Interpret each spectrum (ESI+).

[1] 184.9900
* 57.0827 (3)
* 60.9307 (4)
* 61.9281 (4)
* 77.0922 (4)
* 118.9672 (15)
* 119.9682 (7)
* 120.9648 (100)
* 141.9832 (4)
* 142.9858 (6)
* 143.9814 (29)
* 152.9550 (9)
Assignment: Reads as inorganic or metal-containing ion. Retention time: 10.1 min.

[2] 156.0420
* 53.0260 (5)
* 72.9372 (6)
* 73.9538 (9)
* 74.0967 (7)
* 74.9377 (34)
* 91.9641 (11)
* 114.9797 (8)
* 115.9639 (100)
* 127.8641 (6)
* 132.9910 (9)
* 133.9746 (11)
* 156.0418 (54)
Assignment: Reads as inorganic or metal-containing ion. Retention time: 9.7 min.

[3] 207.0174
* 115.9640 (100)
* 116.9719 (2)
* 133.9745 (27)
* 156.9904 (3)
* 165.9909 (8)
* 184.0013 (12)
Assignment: Reads as inorganic or metal-containing ion. Retention time: 9.8 min.

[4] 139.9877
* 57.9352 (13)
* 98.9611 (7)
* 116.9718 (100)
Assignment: Reads as inorganic or metal-containing ion. Retention time: 10.1 min.

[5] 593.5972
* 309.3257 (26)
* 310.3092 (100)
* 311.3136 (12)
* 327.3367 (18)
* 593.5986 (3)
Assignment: Likely CCCCCCCCCCCCCCCCCC(=O)NCCNC(=O)CCCCCCCCCCCCCCCCC or a close isomer (C38H76N2O2, [M+H]+). Likely class: Fatty Acyls. Retention time: 10.1 min.
Peak assignments: 593.5986 precursor; 327.3367 C20H43N2O+; 310.3092 C20H40NO+; 309.3257 C20H41N2+
Possible structures for C38H76N2O2 [M+H]+ (probability): 75% CCCCCCCCCCCCCCCCCC(=O)NCCNC(=O)CCCCCCCCCCCCCCCCC; 25% none of these

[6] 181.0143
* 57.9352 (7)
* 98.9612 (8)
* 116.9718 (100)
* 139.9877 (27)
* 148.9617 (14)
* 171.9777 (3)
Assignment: Reads as inorganic or metal-containing ion. Retention time: 9.8 min.

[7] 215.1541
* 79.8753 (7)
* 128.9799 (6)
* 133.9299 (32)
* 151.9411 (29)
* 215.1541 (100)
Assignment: Reads as inorganic or metal-containing ion. This scan alone may not settle the call. Retention time: 9.7 min.

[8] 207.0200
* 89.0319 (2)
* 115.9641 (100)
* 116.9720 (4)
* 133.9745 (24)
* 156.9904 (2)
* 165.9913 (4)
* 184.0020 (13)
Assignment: Reads as inorganic or metal-containing ion. This scan alone may not settle the call. Retention time: 10.0 min.

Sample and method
Source: Rattus norvegicus
Acquired on: Q Exactive
Run details: setting: site NY; material: cecum; extract: 50% MeOH; method: C18 reverse phase, positive mode, Q Exactive
Title: CMI - SEED - Cecum Metabolomics
